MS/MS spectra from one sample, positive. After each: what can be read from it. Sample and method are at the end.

Scan(title="F1", z="1+", pepmass=909.4589, mz=np.array([457.2373, 325.1791, 285.1483, 282.1460, 267.1377, 209.1170, 191.1065, 189.0909, 175.1113, 173.0959, 161.0961, 147.0802, 145.0644, 136.0837, 135.0803, 133.0647, 107.0490, 105.0698]), y=np.array([0.05, 0.14, 0.06, 0.05, 0.04, 0.12, 0.17, 0.03, 0.03, 0.40, 0.04, 0.07, 0.03, 0.05, 1.00, 0.32, 0.13, 0.08]), annotation=["C30H33O4+", "C21H25O3+", "C18H21O3+", "", "", "C12H17O3+", "C12H15O2+", "", "", "C12H13O+", "C11H13O+", "C10H11O+", "", "", "C9H11O+", "C9H9O+", "C7H7O+", "C8H9+"])
Interpretation: Tentatively CC(C)(c1ccc(OCC(O)COc2ccc(C(C)(C)c3ccc(OCC4CO4)cc3)cc2)cc1)c1ccc(OCC(O)COc2ccc(C(C)(C)c3ccc(OCC4CO4)cc3)cc2)cc1 (C57H64O10, [M+H]+). Observed at 8.4 min.
Structure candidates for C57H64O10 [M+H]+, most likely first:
- CC(C)(c1ccc(OCC(O)COc2ccc(C(C)(C)c3ccc(OCC4CO4)cc3)cc2)cc1)c1ccc(OCC(O)COc2ccc(C(C)(C)c3ccc(OCC4CO4)cc3)cc2)cc1 (0.56)
- something else (0.44)

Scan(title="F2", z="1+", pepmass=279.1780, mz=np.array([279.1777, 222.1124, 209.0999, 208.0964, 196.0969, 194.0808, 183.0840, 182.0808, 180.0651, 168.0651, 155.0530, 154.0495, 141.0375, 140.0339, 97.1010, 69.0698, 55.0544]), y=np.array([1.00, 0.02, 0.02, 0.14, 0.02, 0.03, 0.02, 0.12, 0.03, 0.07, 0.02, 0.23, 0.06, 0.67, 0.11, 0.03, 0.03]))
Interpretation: Likely formula C16H23NO3 ([M+H]+, ion C16H24NO3+). The selected precursor is its M+1 isotope peak. Observed at 10.2 min.

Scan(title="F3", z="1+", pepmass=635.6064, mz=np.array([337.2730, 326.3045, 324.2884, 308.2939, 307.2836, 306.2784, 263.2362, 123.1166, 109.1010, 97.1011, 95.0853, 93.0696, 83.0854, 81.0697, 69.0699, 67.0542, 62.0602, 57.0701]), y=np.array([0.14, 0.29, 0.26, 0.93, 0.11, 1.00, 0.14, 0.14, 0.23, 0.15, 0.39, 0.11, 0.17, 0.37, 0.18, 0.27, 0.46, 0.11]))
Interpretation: Tentative formulas, best first: C40H79N2O3+ (score 0.51, explains 97%). Top candidate: [M+H]+ of C40H78N2O3. Under C40H79N2O3+: assigned ions: 337.2730 C21H37O3+, 326.3045 C20H40NO2+, 324.2884 C20H38NO2+, 308.2939 C20H38NO+, 306.2784 C20H36NO+, 263.2362 C18H31O+, 123.1166 C9H15+, 109.1010 C8H13+, 97.1011 C7H13+, 95.0853 C7H11+, 93.0696 C7H9+, 83.0854 C6H11+, 81.0697 C6H9+, 69.0699 C5H9+, 67.0542 C5H7+, 62.0602 C2H8NO+, 57.0701 C4H9+. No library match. Observed at 9.8 min.

Scan(title="F4", z="1+", pepmass=778.6552, mz=np.array([743.6159, 601.5176, 481.3879, 479.3718, 339.2888, 337.2733, 135.1169, 125.0958, 121.1009, 109.1011, 107.0854, 97.1011, 95.0854, 83.0854, 81.0698, 69.0699, 67.0542, 55.0545]), y=np.array([0.41, 0.34, 0.71, 0.74, 0.81, 0.54, 0.30, 0.40, 0.39, 0.48, 0.35, 0.55, 1.00, 0.54, 0.83, 0.44, 0.64, 0.36]), annotation=["C47H83O6+ (H2O + NH3 lost)", "C39H69O4+ (C8H19NO3 lost)", "C29H53O5+", "C29H51O5+", "C21H39O3+", "C21H37O3+", "C10H15+", "C8H13O+", "", "C8H13+", "C8H11+", "C7H13+", "C7H11+", "C6H11+", "C6H9+", "C5H9+", "C5H7+", "C4H7+"])
Interpretation: Ion formula probably C47H88NO7+. Observed at 10.4 min.

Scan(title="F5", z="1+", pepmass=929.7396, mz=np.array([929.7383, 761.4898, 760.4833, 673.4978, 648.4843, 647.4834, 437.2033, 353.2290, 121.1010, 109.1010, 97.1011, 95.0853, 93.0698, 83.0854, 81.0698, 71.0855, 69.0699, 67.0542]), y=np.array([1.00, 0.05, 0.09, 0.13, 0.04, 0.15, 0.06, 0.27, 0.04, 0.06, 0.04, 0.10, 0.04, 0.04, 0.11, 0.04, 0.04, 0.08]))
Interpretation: Fragments with one fitting formula: 109.1010 C8H13+, 97.1011 C7H13+, 95.0853 C7H11+, 93.0698 C7H9+, 83.0854 C6H11+, 81.0698 C6H9+, 71.0855 C5H11+, 69.0699 C5H9+, 67.0542 C5H7+. Formula: undetermined. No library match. Observed at 12.1 min.

Scan(title="F6", z="1+", pepmass=738.5052, mz=np.array([555.4004, 433.2314, 337.2729, 335.2573, 313.2729, 307.2828, 306.2785, 305.2664, 304.2628, 146.9815, 120.9660, 109.1010, 95.0854, 93.0698, 86.0963, 81.0698, 69.0699, 67.0542]), y=np.array([0.18, 0.37, 0.26, 0.29, 0.13, 0.12, 1.00, 0.08, 0.65, 0.07, 0.10, 0.08, 0.16, 0.07, 0.08, 0.16, 0.07, 0.13]), annotation=["", "C19H39NaO7P+", "C21H37O3+", "C21H35O3+", "C19H37O3+", "", "C20H36NO+", "", "C20H34NO+", "C2H5NaO4P+", "", "C8H13+", "C7H11+", "C7H9+", "C5H12N+", "C6H9+", "C5H9+", "C5H7+"])
Interpretation: A weak lead: PE 34:2, C39H74NO8P, [M+Na]+. Observed at 8.1 min.

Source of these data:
Source: Alternaria
Mass spectrometer: Q Exactive
Preparation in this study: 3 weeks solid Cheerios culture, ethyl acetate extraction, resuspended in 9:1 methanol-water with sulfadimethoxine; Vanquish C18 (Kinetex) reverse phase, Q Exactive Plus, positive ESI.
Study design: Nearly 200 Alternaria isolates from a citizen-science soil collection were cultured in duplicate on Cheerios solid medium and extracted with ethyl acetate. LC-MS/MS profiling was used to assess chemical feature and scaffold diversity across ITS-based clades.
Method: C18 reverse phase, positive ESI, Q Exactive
Time: 3 weeks
Material: fungal culture extract
Extract: ethyl acetate
Title: Chemical and Genetic Fungal Diversity
Keywords: LCMS, ALTERNARIA
MassIVE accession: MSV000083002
